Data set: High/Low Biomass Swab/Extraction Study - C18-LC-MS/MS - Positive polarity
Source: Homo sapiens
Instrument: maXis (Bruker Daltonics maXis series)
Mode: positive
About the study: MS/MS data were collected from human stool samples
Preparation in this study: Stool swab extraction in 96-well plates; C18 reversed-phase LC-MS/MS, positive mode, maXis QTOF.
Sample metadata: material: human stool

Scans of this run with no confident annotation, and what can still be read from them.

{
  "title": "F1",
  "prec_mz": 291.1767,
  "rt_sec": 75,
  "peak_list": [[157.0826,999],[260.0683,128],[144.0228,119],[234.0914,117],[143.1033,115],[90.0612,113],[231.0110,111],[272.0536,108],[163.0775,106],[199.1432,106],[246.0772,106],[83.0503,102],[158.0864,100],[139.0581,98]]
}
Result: Best ion formula, uncertain: C12H28NaO6+. This ion alone may not settle the call. Much of the strong signal is not assigned to this ion.

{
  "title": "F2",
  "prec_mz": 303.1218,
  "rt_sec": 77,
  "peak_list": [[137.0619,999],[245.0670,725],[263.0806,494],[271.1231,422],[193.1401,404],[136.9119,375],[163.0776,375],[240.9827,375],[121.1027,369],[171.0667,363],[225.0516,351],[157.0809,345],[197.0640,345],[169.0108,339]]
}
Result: Small ions: 121.1027 C9H13+.

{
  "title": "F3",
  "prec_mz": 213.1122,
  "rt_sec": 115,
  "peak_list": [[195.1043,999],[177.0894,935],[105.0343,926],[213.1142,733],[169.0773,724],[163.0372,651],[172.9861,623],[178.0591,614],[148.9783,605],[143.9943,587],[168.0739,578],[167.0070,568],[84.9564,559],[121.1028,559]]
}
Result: Best ion formula, uncertain: C11H17O4+. Much of the strong signal is not assigned to this ion.

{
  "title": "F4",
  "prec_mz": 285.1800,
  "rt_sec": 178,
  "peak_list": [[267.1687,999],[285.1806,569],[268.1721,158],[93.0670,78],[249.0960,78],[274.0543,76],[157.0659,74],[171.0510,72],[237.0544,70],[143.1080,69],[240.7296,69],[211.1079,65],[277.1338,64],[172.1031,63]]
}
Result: Candidate ion formulas, none certain: C14H25N2O4+ 0.81. Top candidate: [M+H]+ of C14H24N2O4. If C14H25N2O4+: fragments: 267.1687 C14H23N2O3+, 211.1079 C10H15N2O3+, 157.0659 C11H9O+, 143.1080 C8H15O2+, 93.0670 C2H9N2O2+. Losses from the precursor: H2O to 267.1687.

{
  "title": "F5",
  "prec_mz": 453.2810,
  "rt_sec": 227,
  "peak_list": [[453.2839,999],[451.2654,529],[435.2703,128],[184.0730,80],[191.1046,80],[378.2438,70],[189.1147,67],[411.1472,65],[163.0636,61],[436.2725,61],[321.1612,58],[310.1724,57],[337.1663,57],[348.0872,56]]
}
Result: Losses from the precursor: H2O to 435.2703.

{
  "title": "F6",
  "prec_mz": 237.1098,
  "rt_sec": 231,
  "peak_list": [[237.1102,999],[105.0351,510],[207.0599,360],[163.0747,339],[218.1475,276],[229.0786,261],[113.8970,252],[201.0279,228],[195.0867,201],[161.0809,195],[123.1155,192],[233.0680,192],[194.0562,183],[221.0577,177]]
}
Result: The ion is C11H18NaO4+. This ion alone may not settle the call. Much of the strong signal is not assigned to this ion.

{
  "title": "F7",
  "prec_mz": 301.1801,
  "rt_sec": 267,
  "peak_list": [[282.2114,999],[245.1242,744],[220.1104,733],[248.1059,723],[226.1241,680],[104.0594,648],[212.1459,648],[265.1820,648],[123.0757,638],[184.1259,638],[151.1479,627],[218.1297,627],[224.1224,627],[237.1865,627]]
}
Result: Best ion formula, uncertain: C19H25O3+. Much of the strong signal is not assigned to this ion.

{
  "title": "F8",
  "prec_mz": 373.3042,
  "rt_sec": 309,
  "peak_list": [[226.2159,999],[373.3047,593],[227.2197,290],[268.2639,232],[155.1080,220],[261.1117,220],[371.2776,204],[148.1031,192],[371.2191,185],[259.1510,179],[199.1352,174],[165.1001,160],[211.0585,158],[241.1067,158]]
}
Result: Best ion formula, uncertain: C20H41N2O4+. This scan alone may not settle the call.

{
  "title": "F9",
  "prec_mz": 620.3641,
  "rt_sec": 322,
  "peak_list": [[415.2328,999,"C21H35O8+"],[227.1310,954],[586.3371,784],[97.1014,762,"C7H13+"],[603.3280,755],[311.1208,718],[335.1856,703,"C19H27O5+"],[229.1389,636],[277.0945,636],[379.2034,636],[617.3789,621],[585.3224,585,"C30H49O11+"],[346.1316,577,"C11H24NO11+"],[437.2076,577]]
}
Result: Best ion formula, uncertain: C30H54NO12+. This ion alone may not settle the call. (p = 0.86)

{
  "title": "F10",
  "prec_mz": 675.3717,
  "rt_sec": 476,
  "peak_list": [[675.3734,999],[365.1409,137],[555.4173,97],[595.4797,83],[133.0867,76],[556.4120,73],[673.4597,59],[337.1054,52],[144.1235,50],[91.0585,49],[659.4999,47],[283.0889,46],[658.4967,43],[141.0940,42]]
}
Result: Small ions: 144.1235 C5H14N5+.

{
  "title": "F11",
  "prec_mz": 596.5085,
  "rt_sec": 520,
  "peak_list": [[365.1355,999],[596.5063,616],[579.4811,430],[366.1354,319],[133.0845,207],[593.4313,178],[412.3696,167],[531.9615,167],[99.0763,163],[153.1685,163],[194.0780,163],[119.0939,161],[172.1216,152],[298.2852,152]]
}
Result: Losses from the precursor: NH3 to 579.4811.

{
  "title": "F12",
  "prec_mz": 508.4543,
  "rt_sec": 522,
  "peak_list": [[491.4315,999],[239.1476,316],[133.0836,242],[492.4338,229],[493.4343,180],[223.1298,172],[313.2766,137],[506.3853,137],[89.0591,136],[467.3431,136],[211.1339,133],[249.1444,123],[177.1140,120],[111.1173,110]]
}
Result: Small ions: 111.1173 C8H15+, 89.0591 C4H9O2+.

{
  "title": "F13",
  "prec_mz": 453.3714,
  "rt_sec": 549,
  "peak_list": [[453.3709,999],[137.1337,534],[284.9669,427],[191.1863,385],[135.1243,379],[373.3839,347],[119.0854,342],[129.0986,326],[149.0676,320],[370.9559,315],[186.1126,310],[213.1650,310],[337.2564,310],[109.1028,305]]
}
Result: Best ion formula, uncertain: C31H49O2+. This scan alone may not settle the call. Much of the strong signal is not assigned to this ion.
